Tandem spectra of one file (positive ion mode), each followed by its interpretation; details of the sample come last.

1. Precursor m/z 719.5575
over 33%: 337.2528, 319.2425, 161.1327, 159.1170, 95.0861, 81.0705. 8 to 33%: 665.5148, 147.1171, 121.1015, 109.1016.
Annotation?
Tentative formulas, best first: C40H80O8P+ (100% of fragment height). If right, neutral C40H79O8P, [M+H]+. Assuming C40H80O8P+: assigned ions: 665.5148 C36H74O8P+, 337.2528 C24H33O+, 319.2425 C24H31+, 161.1327 C12H17+, 159.1170 C12H15+, 147.1171 C11H15+, 121.1015 C9H13+, 109.1016 C8H13+, 95.0861 C7H11+, 81.0705 C6H9+. Elutes at 626 s.

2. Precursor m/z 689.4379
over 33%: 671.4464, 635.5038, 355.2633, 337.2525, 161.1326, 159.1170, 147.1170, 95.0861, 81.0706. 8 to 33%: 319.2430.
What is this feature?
Fragments with one fitting formula: 161.1326 C12H17+, 159.1170 C12H15+, 147.1170 C11H15+, 95.0861 C7H11+, 81.0706 C6H9+. Elutes at 630 s.

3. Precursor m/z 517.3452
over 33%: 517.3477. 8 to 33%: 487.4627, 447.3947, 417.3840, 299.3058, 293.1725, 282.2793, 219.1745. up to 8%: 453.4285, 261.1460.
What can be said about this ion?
Unassigned. Elutes at 632 s.

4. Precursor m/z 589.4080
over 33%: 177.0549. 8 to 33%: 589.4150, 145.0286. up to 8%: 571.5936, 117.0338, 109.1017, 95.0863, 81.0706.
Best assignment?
The ion is C30H62KO8+. Another ion of the same compound would help confirm this. Elutes at 639 s.

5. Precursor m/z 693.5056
over 33%: 693.5078 [precursor]. 8 to 33%: 413.2667 [C24H38NaO4+], 395.2561 [C24H36NaO3+], 321.2405 [C18H34NaO3+]. up to 8%: 411.2516 [C24H36NaO4+], 319.2236 [C18H32NaO3+], 263.2572, 262.2528, 89.0604, 81.0705 [C6H9+].
Annotation?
Tentative composition C42H70NaO6+. Estimated probability 0.54. Elutes at 663 s.

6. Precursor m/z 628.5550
over 33%: 299.2583 [C18H35O3+], 263.2372 [C18H31O+]. 8 to 33%: 313.2739 [C19H37O3+], 281.2478 [C18H33O2+], 245.2266 [C18H29+], 109.1017 [C8H13+], 97.1018 [C7H13+], 95.0862 [C7H11+], 83.0862 [C6H11+], 81.0706 [C6H9+].
What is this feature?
Ion C37H74NO6+, likely [M+NH4]+ of C37H70O6; structure open. Estimated probability 0.81. Elutes at 674 s.

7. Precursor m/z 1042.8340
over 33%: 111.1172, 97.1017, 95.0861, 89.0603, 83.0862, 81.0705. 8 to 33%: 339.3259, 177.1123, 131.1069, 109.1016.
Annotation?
Fragments with one fitting formula: 131.1069 C7H15O2+, 111.1172 C8H15+, 109.1016 C8H13+, 97.1017 C7H13+, 95.0861 C7H11+, 89.0603 C4H9O2+, 83.0862 C6H11+, 81.0705 C6H9+. Elutes at 767 s.

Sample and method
Sample origin: Mus musculus
MS platform: Q Exactive
Study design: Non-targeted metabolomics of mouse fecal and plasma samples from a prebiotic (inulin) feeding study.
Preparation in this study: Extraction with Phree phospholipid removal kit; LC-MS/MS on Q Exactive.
Material: feces
Treatment: inulin prebiotic
Extract: Phree phospholipid removal kit
Title: Plasma and Fecal Samples
MassIVE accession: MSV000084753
